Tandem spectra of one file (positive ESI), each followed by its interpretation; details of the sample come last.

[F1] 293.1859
55.0548	3%
69.0703	7% [C5H9+]
81.0702	3%
83.0858	5% [C6H11+]
93.0701	3%
95.0857	3%
107.0856	3%
108.0809	29% [C7H10N+]
126.0915	6% [C7H12NO+]
135.1170	9% [C10H15+]
150.0916	14% [C9H12NO+]
153.1276	13% [C10H17O+]
168.1022	100% [C9H14NO2+]
169.1057	4%
171.1381	3%
275.1307	5%
275.1744	4%
293.1851	6% [C16H25N2O3+ precursor]
Ion formula C16H25N2O3+; adduct and structure open. This scan alone may not settle the call. Eluted at 204 s.

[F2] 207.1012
55.0548	50% [C4H7+]
84.9599	100%
91.0544	29% [C7H7+]
102.9704	27%
105.0701	34% [C8H9+]
115.0391	42% [C5H7O3+ loss of C7H8]
119.0857	48% [C9H11+ loss of C3H4O3]
131.0494	50% [C9H7O+ loss of C3H8O2]
133.1014	49% [C10H13+ loss of C2H2O3]
143.9971	39%
147.0806	41% [C10H11O+ loss of C2H4O2]
147.1172	31%
148.0758	43%
153.0548	43% [C8H9O3+ loss of C4H6]
161.0964	53% [C11H13O+ loss of CH2O2]
163.1120	63% [C11H15O+ loss of CO2]
189.0911	39% [C12H13O2+ loss of H2O]
207.1023	57% [C12H15O3+ precursor]
Ion formula C12H15O3+; adduct and structure open. Eluted at 211 s.

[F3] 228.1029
81.0702	5% [C6H9+]
91.0544	6% [C7H7+]
93.0701	5% [C7H9+]
107.0857	4% [C8H11+]
115.0544	4% [C9H7+]
121.1013	5%
133.1014	5%
135.1170	6%
163.1122	4%
165.0702	16% [C13H9+ loss of CH5NO2]
167.0710	16%
177.1276	4%
180.0811	10% [C13H10N+ loss of CH4O2]
182.0967	100% [C13H12N+ loss of CH2O2]
183.1004	5%
191.1069	7%
197.0810	8%
228.1024	34% [C14H14NO2+ precursor]
Ion C14H14NO2+, likely [M+H]+ of C14H13NO2; structure open. Eluted at 208 s.

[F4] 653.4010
84.0446	9% [C4H6NO+]
98.0602	3%
126.0551	52% [C6H8NO2+]
138.0552	81% [C7H8NO2+]
144.0658	17% [C6H10NO3+]
168.0658	34% [C8H10NO3+]
186.0764	35% [C8H12NO4+]
204.0870	100% [C8H14NO5+]
205.0904	4%
222.0979	6% [C8H16NO6+]
414.3015	4%
Tentatively CC(=O)NC1C(OC2CCC3(C)C(C2)CC(O)C2C3CCC3(C)C(C(C)CCC(=O)NCC(=O)O)CCC23)OC(CO)C(O)C1O or a related isomer (C34H56N2O10, [M+H]+). Class: Steroids and steroid derivatives. Eluted at 203 s.
Chance of each structure for C34H56N2O10 [M+H]+: CC(=O)NC1C(OC2CC3CC(O)CCC3(C)C3CCC4(C)C(C(C)CCC(=O)NCC(=O)O)CCC4C23)OC(CO)C(O)C1O: 30% | CC(=O)NC1C(OC2CCC3(C)C(C2)CC(O)C2C3CCC3(C)C(C(C)CCC(=O)NCC(=O)O)CCC23)OC(CO)C(O)C1O: 20% | none of these: 50%

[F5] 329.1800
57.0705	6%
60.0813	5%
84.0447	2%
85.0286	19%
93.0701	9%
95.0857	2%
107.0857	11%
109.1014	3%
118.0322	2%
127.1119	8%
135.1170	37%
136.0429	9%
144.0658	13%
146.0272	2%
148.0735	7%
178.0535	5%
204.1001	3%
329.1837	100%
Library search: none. No confident formula. By mass alone: 144.0658 C6H10NO3+, 135.1170 C10H15+, 127.1119 C8H15O+, 109.1014 C8H13+, 107.0857 C8H11+, 95.0857 C7H11+, 93.0701 C7H9+, 85.0286 C4H5O2+, 84.0447 C4H6NO+, 60.0813 C3H10N+, 57.0705 C4H9+. Eluted at 211 s.

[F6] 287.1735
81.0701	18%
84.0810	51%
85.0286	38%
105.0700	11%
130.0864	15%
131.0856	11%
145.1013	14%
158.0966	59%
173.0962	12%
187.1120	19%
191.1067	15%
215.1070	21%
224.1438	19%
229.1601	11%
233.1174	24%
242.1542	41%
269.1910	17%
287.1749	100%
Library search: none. No confident formula. By mass alone: 145.1013 C11H13+, 131.0856 C10H11+, 130.0864 C6H12NO2+, 105.0700 C8H9+, 85.0286 C4H5O2+, 84.0810 C5H10N+, 81.0701 C6H9+. Eluted at 207 s.

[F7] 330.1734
57.0704	3%
76.0219	4%
84.0446	13% [C4H6NO+]
93.0701	22% [C7H9+]
95.0857	4% [C7H11+]
107.0857	24% [C8H11+]
109.1013	4% [C8H13+]
118.0322	5% [C4H8NOS+]
130.0501	19% [C5H8NO3+]
135.1169	100% [C10H15+]
136.0429	21% [C4H10NO2S+]
136.1204	3%
144.0657	66% [C6H10NO3+]
146.0272	6% [C5H8NO2S+]
153.1275	4%
160.0429	5% [C6H10NO2S+]
178.0535	18% [C6H12NO3S+]
330.1736	4% [C16H28NO4S+ precursor]
Ion formula probably C16H28NO4S+. Eluted at 202 s.

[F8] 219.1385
56.0501	64%
81.0702	28% [C6H9+]
91.0544	29% [C7H7+]
93.0700	19% [C7H9+]
95.0856	30% [C7H11+]
99.0806	29% [C6H11O+]
105.0700	21% [C8H9+]
107.0493	24% [C7H7O+]
109.0649	21% [C7H9O+]
117.0700	20% [C9H9+]
121.0650	33% [C8H9O+ loss of C6H10O]
123.0805	22% [C8H11O+ loss of C6H8O]
131.0857	29% [C10H11+ loss of C4H8O2]
159.1171	31% [C12H15+ loss of C2H4O2]
173.1328	52% [C13H17+ loss of CH2O2]
183.1171	22% [C14H15+ loss of 2 H2O]
201.1276	61% [C14H17O+ loss of H2O]
219.1382	100% [C14H19O2+ precursor]
Ion formula C14H19O2+; adduct and structure open. Eluted at 217 s.

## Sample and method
Organism: Homo sapiens
MS platform: Q Exactive
Study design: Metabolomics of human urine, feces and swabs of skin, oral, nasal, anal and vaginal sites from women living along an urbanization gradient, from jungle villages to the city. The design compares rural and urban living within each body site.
Clinical group: healthy
Material: urine
Method: C18 positive ESI, Q Exactive
Extract: methanol
Project: Amerindians UrbanizationGradient
